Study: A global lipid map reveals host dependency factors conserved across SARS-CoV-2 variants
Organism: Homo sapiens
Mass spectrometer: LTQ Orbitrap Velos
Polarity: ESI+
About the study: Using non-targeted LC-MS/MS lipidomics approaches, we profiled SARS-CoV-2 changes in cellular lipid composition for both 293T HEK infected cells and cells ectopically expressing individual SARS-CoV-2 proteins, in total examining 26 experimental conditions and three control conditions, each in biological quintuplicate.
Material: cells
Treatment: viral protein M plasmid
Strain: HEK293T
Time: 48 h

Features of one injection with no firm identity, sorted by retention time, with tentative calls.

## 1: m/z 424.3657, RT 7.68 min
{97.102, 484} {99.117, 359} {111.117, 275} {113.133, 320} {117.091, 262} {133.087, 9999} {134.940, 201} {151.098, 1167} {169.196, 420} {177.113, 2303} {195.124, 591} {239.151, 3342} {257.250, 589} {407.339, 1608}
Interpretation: [M+NH4]+ of C22H46O6; probably Laureth-5, CCCCCCCCCCCCOCCOCCOCCOCCOCCO or a near isomer. Class: Organooxygen compounds.
Candidates for C22H46O6 [M+NH4]+, with the chance of each: Laureth-5, CCCCCCCCCCCCOCCOCCOCCOCCOCCO 76%; not listed 24%
Fragment ions: 407.339: C22H47O6+ (NH3 lost); 239.151: C10H23O6+; 195.124: C8H19O5+; 169.196: C12H25+; 151.098: C6H15O4+; 97.102: C7H13+

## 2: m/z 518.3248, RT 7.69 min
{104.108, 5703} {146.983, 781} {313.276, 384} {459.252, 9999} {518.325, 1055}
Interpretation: Likely the lipid LPC 16:0 (C24H50NO7P, [M+Na]+).
Fragment ions: 518.325: C24H50NNaO7P+ precursor; 459.252: C21H41NaO7P+ (C3H9N lost); 146.983: C2H5NaO4P+; 104.108: C5H14NO+

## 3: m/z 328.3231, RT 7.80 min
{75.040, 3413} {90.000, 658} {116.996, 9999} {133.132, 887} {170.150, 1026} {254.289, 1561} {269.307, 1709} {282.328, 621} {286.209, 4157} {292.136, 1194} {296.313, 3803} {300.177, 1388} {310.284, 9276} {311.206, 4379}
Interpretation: Ion formula probably C20H42NO2+. Some main peaks are unassigned, so the spectrum may be mixed.

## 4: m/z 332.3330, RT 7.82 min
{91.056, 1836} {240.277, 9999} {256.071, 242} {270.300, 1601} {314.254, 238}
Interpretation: Ion formula probably C23H42N+. Some main peaks are unassigned, so the spectrum may be mixed.

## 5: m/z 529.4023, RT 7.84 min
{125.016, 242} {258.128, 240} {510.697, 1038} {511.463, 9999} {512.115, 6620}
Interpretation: Ion formula probably C32H53N2O4+. Some main peaks are unassigned, so the spectrum may be mixed.

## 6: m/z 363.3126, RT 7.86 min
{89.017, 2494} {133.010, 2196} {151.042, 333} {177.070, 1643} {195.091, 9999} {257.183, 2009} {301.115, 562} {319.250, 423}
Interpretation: Composition C20H43O5+; not identified further. A better scan would help confirm this. Some main peaks are unassigned, so the spectrum may be mixed.

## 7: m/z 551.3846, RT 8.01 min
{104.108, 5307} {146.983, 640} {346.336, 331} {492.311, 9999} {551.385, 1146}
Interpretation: Losses from the precursor: C3H9N to 492.311. Low-mass fragments fit 104.108 C5H14NO+. Possible markers: 104.108 (choline).

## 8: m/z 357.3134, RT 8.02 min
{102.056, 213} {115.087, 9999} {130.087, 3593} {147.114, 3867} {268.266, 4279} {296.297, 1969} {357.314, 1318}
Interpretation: Ion C20H41N2O3+, likely [M+H]+ of C20H40N2O3; structure open.
Candidates for C20H40N2O3 [M+H]+, with the chance of each: N6-myristoyl lysine, CCCCCCCCCCCCCC(=O)NCCCCC(N)C(=O)O 24%; 2,5-diaminopentanoic acid pentadecanoic acid, CCCCCCCCCCCCCCC(=O)NC(CCCN)C(=O)O 13%; Lys-C14:0, CCCCCCCCCCCCCC(=O)NC(CCCCN)C(=O)O 13%; not listed 50%
Fragment ions: 357.314: C20H41N2O3+ precursor; 296.297: C19H38NO+ (CH3NO2 lost); 268.266: C17H34NO+ (C3H7NO2 lost); 147.114: C6H15N2O2+; 130.087: C6H12NO2+; 115.087: C5H11N2O+

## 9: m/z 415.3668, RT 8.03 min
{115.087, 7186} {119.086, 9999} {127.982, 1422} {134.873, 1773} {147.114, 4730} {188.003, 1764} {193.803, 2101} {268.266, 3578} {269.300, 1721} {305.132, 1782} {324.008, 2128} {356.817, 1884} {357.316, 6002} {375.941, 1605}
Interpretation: Low-mass fragments fit 147.114 C6H15N2O2+, 119.086 C9H11+, 115.087 C5H11N2O+.

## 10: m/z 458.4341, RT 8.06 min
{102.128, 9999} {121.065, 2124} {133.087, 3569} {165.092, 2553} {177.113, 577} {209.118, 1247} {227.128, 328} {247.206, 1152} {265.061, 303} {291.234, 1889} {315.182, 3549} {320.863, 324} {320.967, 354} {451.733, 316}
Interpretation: Low-mass fragments fit 133.087 C6H13O3+, 121.065 C8H9O+, 102.128 C6H16N+. Possible markers: 133.087 (polyethylene glycol unit).

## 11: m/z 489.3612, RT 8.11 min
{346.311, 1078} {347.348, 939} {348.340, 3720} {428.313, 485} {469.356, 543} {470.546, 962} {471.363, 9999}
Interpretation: Composition C30H49O5+; not identified further. A better scan would help confirm this. Some main peaks are unassigned, so the spectrum may be mixed.

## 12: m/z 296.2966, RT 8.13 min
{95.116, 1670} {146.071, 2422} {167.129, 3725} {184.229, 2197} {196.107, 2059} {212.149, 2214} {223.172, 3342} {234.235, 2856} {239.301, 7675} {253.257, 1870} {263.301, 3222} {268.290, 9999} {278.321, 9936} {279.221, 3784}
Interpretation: Ion formula probably C19H38NO+. A better scan would help confirm this. Some main peaks are unassigned, so the spectrum may be mixed.

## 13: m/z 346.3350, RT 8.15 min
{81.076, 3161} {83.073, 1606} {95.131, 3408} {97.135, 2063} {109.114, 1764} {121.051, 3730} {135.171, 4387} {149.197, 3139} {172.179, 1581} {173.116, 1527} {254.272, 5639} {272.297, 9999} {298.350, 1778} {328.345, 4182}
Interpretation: Low-mass fragments fit 121.051 C5H5N4+.

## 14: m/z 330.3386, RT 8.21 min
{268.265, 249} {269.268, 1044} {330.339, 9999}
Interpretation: Composition C20H44NO2+; not identified further. A better scan would help confirm this.

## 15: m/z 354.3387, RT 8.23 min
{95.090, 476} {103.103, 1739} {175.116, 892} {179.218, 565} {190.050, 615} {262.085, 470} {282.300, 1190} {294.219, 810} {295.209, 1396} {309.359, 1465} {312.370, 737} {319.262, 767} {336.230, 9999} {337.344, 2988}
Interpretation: Ion formula probably C22H44NO2+. A better scan would help confirm this. Some main peaks are unassigned, so the spectrum may be mixed.

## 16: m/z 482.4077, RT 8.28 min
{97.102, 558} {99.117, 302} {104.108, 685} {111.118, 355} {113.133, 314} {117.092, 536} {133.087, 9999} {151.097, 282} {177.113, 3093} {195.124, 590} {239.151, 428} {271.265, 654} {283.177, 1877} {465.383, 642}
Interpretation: Ion C25H56NO7+, likely [M+NH4]+ of C25H52O7; structure open.
Candidates for C25H52O7 [M+NH4]+, with the chance of each: CCCCCCCCCCCCCOCCOCCOCCOCCOCCOCCO 20%; CCCCCCCCCCCC(C)OCCOCCOCCOCCOCCOCCO (in silico) 8%; not listed 72%
Fragment ions: 465.383: C25H53O7+ (NH3 lost); 283.177: C12H27O7+; 239.151: C10H23O6+; 195.124: C8H19O5+; 117.092: C6H13O2+; 97.102: C7H13+

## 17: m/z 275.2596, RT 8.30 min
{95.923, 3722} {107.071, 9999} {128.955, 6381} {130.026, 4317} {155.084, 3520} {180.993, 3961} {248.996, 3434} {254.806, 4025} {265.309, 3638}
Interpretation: Ion formula probably C16H35O3+. A better scan would help confirm this.

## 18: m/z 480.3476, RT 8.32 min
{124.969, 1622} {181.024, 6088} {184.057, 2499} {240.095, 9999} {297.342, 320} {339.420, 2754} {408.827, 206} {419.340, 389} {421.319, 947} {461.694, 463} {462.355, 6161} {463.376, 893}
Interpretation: Ion formula probably C24H51NO6P+. Some main peaks are unassigned, so the spectrum may be mixed.

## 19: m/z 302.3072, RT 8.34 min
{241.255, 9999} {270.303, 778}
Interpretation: Composition C18H40NO2+; not identified further. A better scan would help confirm this.
Fragment ions: 241.255: C16H33O+ (C2H7NO lost)

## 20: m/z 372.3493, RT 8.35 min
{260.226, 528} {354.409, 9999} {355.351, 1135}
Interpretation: Ion formula probably C22H46NO3+. A better scan would help confirm this. Some main peaks are unassigned, so the spectrum may be mixed.

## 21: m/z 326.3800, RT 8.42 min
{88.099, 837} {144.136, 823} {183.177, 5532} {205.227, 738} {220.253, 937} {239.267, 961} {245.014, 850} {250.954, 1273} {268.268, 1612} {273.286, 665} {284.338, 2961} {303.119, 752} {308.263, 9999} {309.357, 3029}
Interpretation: Ion formula probably C22H48N+. Some main peaks are unassigned, so the spectrum may be mixed.

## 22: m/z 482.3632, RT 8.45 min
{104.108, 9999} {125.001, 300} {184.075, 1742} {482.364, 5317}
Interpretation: Likely the lipid LPC O-16:0 (C24H52NO6P, [M+H]+).
Fragment ions: 482.364: C24H53NO6P+ precursor; 184.075: C5H15NO4P+; 104.108: C5H14NO+

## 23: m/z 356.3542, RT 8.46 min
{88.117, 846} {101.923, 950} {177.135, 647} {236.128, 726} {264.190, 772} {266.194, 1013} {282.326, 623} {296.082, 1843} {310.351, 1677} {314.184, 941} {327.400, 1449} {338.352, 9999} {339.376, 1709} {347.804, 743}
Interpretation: Ion formula probably C22H46NO2+. Some main peaks are unassigned, so the spectrum may be mixed.

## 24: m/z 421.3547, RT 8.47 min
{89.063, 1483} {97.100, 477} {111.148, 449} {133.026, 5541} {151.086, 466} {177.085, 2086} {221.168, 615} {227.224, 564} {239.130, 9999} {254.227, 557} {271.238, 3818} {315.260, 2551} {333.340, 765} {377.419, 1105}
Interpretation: Composition C23H49O6+; not identified further. A better scan would help confirm this. Some main peaks are unassigned, so the spectrum may be mixed.

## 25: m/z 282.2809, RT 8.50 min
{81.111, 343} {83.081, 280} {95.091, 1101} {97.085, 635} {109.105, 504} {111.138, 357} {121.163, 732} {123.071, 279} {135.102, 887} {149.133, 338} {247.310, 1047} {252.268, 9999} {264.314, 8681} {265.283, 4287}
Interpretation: Ion formula probably C18H36NO+. A better scan would help confirm this. Some main peaks are unassigned, so the spectrum may be mixed.

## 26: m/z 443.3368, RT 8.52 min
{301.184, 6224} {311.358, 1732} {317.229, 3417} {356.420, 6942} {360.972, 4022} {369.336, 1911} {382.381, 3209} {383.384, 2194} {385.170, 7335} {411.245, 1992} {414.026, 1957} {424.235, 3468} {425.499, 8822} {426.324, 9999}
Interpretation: Losses from the precursor: C2H2O3 to 369.336.

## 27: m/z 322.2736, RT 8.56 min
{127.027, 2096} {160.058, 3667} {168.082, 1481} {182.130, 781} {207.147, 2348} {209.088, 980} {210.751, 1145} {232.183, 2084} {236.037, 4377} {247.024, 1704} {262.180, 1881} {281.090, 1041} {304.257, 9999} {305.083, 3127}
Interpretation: Composition C18H37NNaO2+; not identified further. This ion alone may not settle the call. Some main peaks are unassigned, so the spectrum may be mixed.

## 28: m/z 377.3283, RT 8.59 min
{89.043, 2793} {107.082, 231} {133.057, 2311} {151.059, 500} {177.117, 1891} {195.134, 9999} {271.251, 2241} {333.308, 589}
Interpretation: Composition C21H45O5+; not identified further. A better scan would help confirm this. Some main peaks are unassigned, so the spectrum may be mixed.

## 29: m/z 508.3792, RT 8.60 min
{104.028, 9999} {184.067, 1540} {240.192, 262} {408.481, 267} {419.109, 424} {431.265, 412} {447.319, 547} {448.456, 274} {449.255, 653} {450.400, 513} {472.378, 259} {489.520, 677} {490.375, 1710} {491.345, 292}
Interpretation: Ion formula probably C26H55NO6P+. A better scan would help confirm this. Some main peaks are unassigned, so the spectrum may be mixed.
